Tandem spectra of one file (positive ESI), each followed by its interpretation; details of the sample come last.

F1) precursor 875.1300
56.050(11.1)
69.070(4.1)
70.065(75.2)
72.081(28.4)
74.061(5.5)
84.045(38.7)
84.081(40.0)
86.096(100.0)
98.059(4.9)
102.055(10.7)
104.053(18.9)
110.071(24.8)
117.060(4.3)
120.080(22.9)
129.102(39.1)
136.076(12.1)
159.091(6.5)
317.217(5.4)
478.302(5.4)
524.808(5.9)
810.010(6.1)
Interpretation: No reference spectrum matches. No formula scored well. Small ions: 159.091 C10H11N2+, 136.076 C8H10NO+, 129.102 C6H13N2O+, 120.080 C8H10N+, 110.071 C5H8N3+, 102.055 C4H8NO2+, 86.096 C5H12N+, 84.081 C5H10N+, 84.045 C4H6NO+, 74.061 C3H8NO+, 72.081 C4H10N+, 70.065 C4H8N+, 56.050 C3H6N+. Often a marker: 120.080 (phenylalanine immonium), 110.071 (histidine immonium), 86.096 (leucine or isoleucine immonium); isomers are possible. It comes off at 5.1 min.

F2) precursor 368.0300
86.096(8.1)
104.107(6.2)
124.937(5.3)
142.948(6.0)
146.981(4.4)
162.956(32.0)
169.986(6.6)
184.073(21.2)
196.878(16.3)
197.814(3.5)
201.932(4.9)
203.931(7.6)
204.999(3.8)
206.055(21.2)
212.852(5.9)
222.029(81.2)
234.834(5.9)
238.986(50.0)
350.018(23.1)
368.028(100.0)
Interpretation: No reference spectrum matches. No formula scored well. Small ions: 104.107 C5H14NO+, 86.096 C5H12N+. It comes off at 0.3 min.

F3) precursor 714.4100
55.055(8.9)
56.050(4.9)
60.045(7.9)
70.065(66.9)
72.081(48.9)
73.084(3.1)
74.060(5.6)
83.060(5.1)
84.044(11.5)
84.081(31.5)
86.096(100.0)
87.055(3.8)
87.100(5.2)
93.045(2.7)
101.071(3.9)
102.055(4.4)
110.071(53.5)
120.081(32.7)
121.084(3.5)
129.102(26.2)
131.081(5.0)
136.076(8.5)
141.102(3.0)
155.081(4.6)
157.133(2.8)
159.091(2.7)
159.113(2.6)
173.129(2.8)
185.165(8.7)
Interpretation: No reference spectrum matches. Formula candidates: C42H56N3O7+ (score 0.10, explains 97%). Small ions: 136.076 C8H10NO+, 131.081 C5H11N2O2+, 129.102 C6H13N2O+, 120.081 C8H10N+, 110.071 C5H8N3+, 86.096 C5H12N+, 84.081 C5H10N+, 84.044 C4H6NO+, 83.060 C4H7N2+, 74.060 C3H8NO+, 72.081 C4H10N+, 70.065 C4H8N+, 60.045 C2H6NO+, 55.055 C4H7+. Often a marker: 120.081 (phenylalanine immonium), 110.071 (histidine immonium), 86.096 (leucine or isoleucine immonium); isomers are possible. It comes off at 4.5 min.

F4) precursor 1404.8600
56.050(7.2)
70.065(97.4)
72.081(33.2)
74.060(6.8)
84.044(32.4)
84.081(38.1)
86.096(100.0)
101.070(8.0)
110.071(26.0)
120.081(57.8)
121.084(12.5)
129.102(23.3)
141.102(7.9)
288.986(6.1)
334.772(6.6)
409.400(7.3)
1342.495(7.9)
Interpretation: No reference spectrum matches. No formula scored well. Small ions: 141.102 C7H13N2O+, 129.102 C6H13N2O+, 120.081 C8H10N+, 110.071 C5H8N3+, 101.070 C4H9N2O+, 86.096 C5H12N+, 84.081 C5H10N+, 84.044 C4H6NO+, 74.060 C3H8NO+, 72.081 C4H10N+, 70.065 C4H8N+, 56.050 C3H6N+. Often a marker: 120.081 (phenylalanine immonium), 110.071 (histidine immonium), 86.096 (leucine or isoleucine immonium); isomers are possible. It comes off at 4.8 min.

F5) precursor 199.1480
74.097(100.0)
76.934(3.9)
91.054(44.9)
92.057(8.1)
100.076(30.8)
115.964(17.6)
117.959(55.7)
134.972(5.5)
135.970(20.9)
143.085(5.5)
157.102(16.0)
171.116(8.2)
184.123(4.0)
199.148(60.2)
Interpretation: Best ion formula, uncertain: C15H19+. Some main peaks are unassigned, so the spectrum may be mixed. It comes off at 7.8 min.

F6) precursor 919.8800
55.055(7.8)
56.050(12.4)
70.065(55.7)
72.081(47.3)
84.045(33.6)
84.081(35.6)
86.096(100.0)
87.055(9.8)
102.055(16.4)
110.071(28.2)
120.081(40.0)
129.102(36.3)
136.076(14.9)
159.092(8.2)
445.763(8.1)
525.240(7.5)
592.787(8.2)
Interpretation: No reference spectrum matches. No formula scored well. Small ions: 136.076 C8H10NO+, 129.102 C6H13N2O+, 120.081 C8H10N+, 110.071 C5H8N3+, 102.055 C4H8NO2+, 87.055 C3H7N2O+, 86.096 C5H12N+, 84.081 C5H10N+, 84.045 C4H6NO+, 72.081 C4H10N+, 70.065 C4H8N+, 56.050 C3H6N+, 55.055 C4H7+. Often a marker: 120.081 (phenylalanine immonium), 110.071 (histidine immonium), 86.096 (leucine or isoleucine immonium); isomers are possible. It comes off at 5.1 min.

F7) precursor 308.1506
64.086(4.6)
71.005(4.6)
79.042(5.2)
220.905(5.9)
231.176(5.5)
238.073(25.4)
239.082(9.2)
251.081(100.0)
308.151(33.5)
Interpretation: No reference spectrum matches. Formula candidates: C16H23ClN3O+ (score 0.08, explains 69%). It comes off at 6.8 min.

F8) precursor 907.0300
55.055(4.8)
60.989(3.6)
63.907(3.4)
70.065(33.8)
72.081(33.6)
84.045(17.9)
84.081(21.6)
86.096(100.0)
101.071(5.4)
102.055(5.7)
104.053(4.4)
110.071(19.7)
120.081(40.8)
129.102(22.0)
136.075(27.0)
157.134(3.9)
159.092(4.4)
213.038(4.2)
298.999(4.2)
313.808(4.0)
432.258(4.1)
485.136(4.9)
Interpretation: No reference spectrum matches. No formula scored well. Small ions: 136.075 C8H10NO+, 129.102 C6H13N2O+, 120.081 C8H10N+, 110.071 C5H8N3+, 102.055 C4H8NO2+, 101.071 C4H9N2O+, 86.096 C5H12N+, 84.081 C5H10N+, 84.045 C4H6NO+, 72.081 C4H10N+, 70.065 C4H8N+. Often a marker: 136.075 (tyrosine immonium), 120.081 (phenylalanine immonium), 110.071 (histidine immonium); isomers are possible. It comes off at 5.4 min.

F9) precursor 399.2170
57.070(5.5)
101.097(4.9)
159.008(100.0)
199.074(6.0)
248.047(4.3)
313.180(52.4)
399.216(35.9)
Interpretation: Best ion formula, uncertain: C19H36NaO5S+. It comes off at 7.1 min.
Annotated peaks: 57.070 C4H9+; 101.097 C6H13O+; 313.180 C15H30NaO3S+; 399.216 C19H36NaO5S+ precursor

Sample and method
Species: Mus musculus
MS platform: Q Exactive
Preparation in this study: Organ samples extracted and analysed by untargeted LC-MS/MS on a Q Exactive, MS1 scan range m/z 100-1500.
Sex: female
Material: lung
Project: ABX 3D Mouse Plates 22-28
Accession: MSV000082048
